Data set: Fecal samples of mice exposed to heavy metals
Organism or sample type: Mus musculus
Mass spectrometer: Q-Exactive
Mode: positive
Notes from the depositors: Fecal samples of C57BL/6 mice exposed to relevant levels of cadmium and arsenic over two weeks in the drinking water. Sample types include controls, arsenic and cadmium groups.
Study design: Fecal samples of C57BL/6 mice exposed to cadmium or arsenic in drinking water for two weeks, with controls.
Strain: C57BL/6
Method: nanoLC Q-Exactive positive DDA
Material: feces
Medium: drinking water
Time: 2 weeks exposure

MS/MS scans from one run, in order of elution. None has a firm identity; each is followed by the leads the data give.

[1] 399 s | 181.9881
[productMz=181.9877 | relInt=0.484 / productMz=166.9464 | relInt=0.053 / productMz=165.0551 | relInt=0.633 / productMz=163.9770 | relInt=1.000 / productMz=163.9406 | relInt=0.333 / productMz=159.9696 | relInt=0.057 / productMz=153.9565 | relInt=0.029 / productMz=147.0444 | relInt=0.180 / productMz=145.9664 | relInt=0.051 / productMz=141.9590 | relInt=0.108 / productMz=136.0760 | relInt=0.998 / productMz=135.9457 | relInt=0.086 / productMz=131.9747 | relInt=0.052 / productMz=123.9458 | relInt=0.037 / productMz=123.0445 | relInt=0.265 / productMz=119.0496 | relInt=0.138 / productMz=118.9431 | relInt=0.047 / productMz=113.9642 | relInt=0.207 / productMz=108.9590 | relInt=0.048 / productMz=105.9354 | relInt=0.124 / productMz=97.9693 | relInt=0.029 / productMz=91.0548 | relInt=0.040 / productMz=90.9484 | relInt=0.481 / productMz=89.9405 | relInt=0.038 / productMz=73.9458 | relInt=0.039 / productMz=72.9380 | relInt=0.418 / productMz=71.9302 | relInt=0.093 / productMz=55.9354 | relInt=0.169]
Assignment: Reads as inorganic or metal-containing ion. Estimated probability 0.80.

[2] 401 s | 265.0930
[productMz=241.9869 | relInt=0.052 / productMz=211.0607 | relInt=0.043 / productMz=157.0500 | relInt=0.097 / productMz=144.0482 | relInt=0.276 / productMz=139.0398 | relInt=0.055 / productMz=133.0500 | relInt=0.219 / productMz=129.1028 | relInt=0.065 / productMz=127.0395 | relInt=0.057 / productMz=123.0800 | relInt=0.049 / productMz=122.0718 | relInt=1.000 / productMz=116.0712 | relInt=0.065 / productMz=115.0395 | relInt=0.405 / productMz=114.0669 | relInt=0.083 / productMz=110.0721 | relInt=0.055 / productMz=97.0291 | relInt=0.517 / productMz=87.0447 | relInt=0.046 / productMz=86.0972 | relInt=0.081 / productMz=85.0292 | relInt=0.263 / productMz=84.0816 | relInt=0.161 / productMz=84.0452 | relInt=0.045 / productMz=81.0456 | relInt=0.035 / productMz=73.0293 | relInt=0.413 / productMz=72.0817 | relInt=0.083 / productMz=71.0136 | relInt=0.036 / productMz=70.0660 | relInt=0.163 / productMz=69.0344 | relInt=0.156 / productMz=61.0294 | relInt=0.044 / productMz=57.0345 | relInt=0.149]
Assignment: Neutral losses: C5H8O4 to 133.0500, C6H12O6 to 85.0292. Fragments with one fitting formula: 129.1028 C6H13N2O+, 122.0718 C6H8N3+, 116.0712 C5H10NO2+, 115.0395 C5H7O3+, 97.0291 C5H5O2+, 86.0972 C5H12N+, 85.0292 C4H5O2+, 84.0816 C5H10N+, 73.0293 C3H5O2+, 72.0817 C4H10N+, 70.0660 C4H8N+, 69.0344 C4H5O+, 57.0345 C3H5O+. Possible markers: 84.0816 (lysine or pipecolate immonium), 70.0660 (proline immonium). Tentative formulas, best first: C11H13N4O4+ (94% of fragment height). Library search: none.

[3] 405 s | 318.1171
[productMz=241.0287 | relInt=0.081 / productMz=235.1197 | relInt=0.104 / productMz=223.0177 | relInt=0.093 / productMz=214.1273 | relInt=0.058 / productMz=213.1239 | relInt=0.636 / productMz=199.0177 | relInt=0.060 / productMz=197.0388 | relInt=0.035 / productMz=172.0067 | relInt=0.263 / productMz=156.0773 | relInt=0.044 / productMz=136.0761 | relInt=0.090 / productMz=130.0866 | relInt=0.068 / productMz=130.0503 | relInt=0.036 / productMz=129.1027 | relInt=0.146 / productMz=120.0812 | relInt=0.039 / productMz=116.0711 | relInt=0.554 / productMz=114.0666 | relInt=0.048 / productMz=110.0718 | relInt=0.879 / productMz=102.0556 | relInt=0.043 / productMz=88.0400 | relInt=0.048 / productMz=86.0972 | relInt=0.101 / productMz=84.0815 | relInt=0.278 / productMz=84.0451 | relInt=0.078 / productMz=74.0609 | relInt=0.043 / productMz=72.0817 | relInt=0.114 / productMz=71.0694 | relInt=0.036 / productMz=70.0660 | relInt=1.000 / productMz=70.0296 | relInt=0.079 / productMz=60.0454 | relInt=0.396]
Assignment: Fragments with one fitting formula: 116.0711 C5H10NO2+, 110.0718 C5H8N3+, 86.0972 C5H12N+, 84.0815 C5H10N+, 84.0451 C4H6NO+, 72.0817 C4H10N+, 70.0660 C4H8N+, 70.0296 C3H4NO+, 60.0454 C2H6NO+. Possible markers: 110.0718 (histidine immonium), 84.0815 (lysine or pipecolate immonium), 70.0660 (proline immonium). No formula scored well. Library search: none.

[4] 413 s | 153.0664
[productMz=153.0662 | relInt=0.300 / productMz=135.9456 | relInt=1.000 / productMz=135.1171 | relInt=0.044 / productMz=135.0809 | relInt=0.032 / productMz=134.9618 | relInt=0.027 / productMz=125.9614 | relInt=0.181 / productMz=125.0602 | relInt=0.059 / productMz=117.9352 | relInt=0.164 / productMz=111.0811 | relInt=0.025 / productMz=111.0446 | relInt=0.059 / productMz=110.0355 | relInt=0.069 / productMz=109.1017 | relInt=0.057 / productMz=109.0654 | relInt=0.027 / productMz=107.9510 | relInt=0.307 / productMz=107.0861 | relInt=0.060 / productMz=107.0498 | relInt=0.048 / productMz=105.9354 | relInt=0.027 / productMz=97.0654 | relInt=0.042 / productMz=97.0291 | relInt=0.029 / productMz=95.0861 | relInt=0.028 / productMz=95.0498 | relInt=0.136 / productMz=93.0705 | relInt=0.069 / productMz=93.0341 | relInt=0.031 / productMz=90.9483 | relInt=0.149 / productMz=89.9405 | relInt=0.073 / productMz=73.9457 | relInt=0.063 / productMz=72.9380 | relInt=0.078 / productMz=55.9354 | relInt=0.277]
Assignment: Ion C7H9N2O2+, likely [M+H]+ of C7H8N2O2; structure open. Some main peaks are unassigned, so the spectrum may be mixed.

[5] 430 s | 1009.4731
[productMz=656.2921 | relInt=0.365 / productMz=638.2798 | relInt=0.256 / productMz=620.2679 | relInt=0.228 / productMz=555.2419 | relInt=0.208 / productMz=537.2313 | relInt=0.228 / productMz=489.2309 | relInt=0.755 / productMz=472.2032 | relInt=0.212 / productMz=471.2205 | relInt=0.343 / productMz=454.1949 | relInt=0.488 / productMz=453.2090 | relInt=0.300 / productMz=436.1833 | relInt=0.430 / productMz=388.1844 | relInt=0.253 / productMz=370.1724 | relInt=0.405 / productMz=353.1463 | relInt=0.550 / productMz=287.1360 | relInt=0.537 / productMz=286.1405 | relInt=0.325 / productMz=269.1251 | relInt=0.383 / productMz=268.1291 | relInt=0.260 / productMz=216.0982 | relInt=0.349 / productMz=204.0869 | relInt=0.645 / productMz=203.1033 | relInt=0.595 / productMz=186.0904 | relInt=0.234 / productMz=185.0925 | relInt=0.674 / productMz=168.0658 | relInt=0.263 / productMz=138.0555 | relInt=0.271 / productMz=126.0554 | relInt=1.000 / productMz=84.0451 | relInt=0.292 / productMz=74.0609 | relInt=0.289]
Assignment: Fragments with one fitting formula: 84.0451 C4H6NO+, 74.0609 C3H8NO+. Possible markers: 84.0451 (glutamate or glutamine fragment). No formula scored well. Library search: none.

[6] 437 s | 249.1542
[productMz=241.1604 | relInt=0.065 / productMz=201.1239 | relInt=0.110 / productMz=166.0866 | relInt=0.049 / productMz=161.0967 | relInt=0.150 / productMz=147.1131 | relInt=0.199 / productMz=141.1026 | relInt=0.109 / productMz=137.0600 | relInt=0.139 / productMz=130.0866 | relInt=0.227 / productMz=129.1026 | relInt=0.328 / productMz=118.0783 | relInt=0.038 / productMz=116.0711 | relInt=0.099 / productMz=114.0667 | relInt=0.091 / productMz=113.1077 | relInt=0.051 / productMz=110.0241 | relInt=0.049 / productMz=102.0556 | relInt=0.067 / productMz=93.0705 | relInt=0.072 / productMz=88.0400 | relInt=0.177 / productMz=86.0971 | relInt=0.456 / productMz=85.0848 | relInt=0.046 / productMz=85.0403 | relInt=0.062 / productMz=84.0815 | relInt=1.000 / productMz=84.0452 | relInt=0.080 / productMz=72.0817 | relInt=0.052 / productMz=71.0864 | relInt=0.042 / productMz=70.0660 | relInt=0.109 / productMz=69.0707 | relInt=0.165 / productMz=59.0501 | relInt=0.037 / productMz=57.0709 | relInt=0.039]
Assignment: Fragments with one fitting formula: 147.1131 C6H15N2O2+, 116.0711 C5H10NO2+, 113.1077 C6H13N2+, 69.0707 C5H9+. No formula scored well. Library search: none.

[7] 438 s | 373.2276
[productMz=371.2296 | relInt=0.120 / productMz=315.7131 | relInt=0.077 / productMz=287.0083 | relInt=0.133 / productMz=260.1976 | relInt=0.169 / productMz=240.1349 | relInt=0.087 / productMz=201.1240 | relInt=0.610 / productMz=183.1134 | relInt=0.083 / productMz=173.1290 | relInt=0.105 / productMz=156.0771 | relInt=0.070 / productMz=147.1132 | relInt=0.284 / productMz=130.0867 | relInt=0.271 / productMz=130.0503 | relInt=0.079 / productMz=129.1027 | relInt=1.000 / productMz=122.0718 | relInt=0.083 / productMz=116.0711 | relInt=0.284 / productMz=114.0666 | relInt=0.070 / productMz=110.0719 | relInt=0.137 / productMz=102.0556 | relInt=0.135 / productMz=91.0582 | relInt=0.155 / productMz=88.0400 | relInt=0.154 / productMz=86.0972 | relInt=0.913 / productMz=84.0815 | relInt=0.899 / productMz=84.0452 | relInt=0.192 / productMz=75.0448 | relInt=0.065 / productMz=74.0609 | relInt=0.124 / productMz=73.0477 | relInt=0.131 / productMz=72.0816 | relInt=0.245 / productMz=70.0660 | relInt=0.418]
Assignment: Fragments with one fitting formula: 156.0771 C6H10N3O2+, 147.1132 C6H15N2O2+, 130.0503 C5H8NO3+, 122.0718 C6H8N3+, 116.0711 C5H10NO2+, 114.0666 C4H8N3O+, 102.0556 C4H8NO2+, 88.0400 C3H6NO2+, 86.0972 C5H12N+, 84.0815 C5H10N+, 84.0452 C4H6NO+, 75.0448 C3H7O2+, 74.0609 C3H8NO+, 72.0816 C4H10N+, 70.0660 C4H8N+. Possible markers: 86.0972 (leucine or isoleucine immonium), 84.0815 (lysine or pipecolate immonium), 84.0452 (glutamate or glutamine fragment). Tentative formulas, best first: C17H33N4O3S+ (90% of fragment height). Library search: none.

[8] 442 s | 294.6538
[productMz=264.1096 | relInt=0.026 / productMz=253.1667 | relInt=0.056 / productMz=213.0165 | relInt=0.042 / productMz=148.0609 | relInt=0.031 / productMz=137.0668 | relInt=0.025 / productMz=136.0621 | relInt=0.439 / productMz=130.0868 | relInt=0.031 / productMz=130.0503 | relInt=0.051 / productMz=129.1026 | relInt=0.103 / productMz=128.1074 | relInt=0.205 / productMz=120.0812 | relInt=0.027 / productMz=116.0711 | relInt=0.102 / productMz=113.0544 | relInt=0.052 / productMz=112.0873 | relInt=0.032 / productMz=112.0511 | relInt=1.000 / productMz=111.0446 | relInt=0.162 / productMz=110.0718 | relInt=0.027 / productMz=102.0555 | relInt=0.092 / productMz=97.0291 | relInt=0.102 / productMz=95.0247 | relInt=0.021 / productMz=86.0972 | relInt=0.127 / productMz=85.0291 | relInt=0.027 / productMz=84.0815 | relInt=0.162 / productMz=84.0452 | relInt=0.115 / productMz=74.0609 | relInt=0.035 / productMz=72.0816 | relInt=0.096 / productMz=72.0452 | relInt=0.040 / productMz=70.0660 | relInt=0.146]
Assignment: Fragments with one fitting formula: 86.0972 C5H12N+, 84.0815 C5H10N+, 84.0452 C4H6NO+, 72.0816 C4H10N+, 70.0660 C4H8N+. Possible markers: 84.0815 (lysine or pipecolate immonium). No formula scored well. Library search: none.
